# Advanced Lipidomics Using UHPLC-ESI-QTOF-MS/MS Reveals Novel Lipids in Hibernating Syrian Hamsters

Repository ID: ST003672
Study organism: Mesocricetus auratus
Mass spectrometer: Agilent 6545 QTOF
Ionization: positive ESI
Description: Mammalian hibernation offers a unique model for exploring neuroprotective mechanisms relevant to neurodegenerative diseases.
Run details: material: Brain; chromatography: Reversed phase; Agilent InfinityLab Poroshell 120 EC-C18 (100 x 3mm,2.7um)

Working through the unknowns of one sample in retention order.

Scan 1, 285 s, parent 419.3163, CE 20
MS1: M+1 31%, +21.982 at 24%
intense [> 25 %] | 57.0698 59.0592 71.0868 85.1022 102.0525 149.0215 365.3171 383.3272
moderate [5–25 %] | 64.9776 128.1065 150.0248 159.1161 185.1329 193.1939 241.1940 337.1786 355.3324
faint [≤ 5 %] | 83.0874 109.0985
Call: Ion C26H43O4+, likely [M+H]+ of C26H42O4; structure open. Likely class: Benzene and substituted derivatives. (p = 0.89).
Possible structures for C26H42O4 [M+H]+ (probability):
30% Maxacalcitol, C=C1C(=CC=C2CCCC3(C)C2CCC3C(C)OCCC(C)(C)O)CC(O)CC1O
18% Diisononyl phthalate, CC(C)CCCCCCOC(=O)c1ccccc1C(=O)OCCCCCCC(C)C
7% Bis(3,5,5-trimethylhexyl) phthalate, CC(CCOC(=O)c1ccccc1C(=O)OCCC(C)CC(C)(C)C)CC(C)(C)C
3% Octyl decyl phthalate, CCCCCCCCCCOC(=O)c1ccccc1C(=O)OCCCCCCCC
3% CC(C)CCCCCCCOC(=O)c1ccccc1C(=O)OCCCCCC(C)C
39% none of these
Fragment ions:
241.1940: C18H25+
193.1939: C14H25+
185.1329: C14H17+
159.1161: C12H15+
149.0215: C8H5O3+
85.1022: C6H13+
71.0868: C5H11+
57.0698: C4H9+

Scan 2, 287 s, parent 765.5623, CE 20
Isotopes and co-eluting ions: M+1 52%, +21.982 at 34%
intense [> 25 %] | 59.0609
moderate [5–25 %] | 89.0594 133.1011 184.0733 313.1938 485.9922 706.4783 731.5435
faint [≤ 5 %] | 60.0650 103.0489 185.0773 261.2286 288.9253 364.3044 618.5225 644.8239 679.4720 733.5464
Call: By mass alone: 89.0594 C4H9O2+, 59.0609 C2H7N2+.

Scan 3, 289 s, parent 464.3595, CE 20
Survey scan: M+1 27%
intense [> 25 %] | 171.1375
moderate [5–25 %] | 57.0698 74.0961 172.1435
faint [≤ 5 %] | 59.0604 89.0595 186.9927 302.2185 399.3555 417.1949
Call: [M+NH4]+ of C24H46O7; probably Tetraethylene glycol di(2-ethylhexanoate), CCCCC(CC)C(=O)OCCOCCOCCOCCOC(=O)C(CC)CCCC or a near isomer. (p = 0.85).
Possible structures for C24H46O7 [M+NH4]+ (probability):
37% Tetraethylene glycol di(2-ethylhexanoate), CCCCC(CC)C(=O)OCCOCCOCCOCCOC(=O)C(CC)CCCC
63% none of these
Fragment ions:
171.1375: C10H19O2+
57.0698: C4H9+

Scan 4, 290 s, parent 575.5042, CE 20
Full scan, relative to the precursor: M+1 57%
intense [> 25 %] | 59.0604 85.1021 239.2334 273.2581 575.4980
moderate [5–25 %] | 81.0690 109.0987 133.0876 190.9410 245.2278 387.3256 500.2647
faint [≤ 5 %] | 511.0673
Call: By mass alone: 85.1021 C6H13+, 59.0604 C2H7N2+.

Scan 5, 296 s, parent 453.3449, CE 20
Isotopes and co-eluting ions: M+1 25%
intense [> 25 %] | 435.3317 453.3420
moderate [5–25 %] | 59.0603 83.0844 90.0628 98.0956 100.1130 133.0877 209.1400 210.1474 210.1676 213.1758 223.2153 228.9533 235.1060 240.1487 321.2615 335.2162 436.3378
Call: Mass differences fit H2O to 435.3317. By mass alone: 100.1130 C6H14N+, 98.0956 C6H12N+, 83.0844 C6H11+, 59.0603 C2H7N2+.

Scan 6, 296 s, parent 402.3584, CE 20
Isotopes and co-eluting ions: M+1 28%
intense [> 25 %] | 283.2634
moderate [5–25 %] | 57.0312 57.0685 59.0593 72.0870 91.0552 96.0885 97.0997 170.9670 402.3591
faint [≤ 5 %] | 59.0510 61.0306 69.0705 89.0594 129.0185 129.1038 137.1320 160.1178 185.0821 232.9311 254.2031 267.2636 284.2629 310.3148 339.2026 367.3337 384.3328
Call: Tentative composition C23H48NO4+. The call may need more than this one scan. (p = 0.69).
Possible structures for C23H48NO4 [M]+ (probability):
43% 2-hexadecanoyloxyethyl-bis(2-hydroxyethyl)-methylazanium, CCCCCCCCCCCCCCCC(=O)OCC[N+](C)(CCO)CCO
57% none of these
Fragment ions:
402.3591: C23H48NO4+ (precursor)
283.2634: C18H35O2+
97.0997: C7H13+
91.0552: C7H7+
57.0685: C4H9+

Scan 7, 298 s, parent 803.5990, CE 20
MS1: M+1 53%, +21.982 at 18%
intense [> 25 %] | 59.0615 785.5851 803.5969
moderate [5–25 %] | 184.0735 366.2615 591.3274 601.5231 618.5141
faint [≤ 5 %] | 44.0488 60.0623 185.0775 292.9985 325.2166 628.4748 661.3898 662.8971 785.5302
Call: Mass differences fit H2O to 785.5851. By mass alone: 59.0615 C2H7N2+.

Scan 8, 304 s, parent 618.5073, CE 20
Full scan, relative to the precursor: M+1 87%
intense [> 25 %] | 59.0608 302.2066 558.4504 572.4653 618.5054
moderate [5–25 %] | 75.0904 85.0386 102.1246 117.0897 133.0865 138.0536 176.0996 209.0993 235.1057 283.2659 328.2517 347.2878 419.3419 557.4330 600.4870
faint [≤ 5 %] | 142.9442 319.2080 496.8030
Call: Mass differences fit C2H6O to 572.4653. By mass alone: 85.0386 C3H5N2O+, 75.0904 C3H11N2+, 59.0608 C2H7N2+.
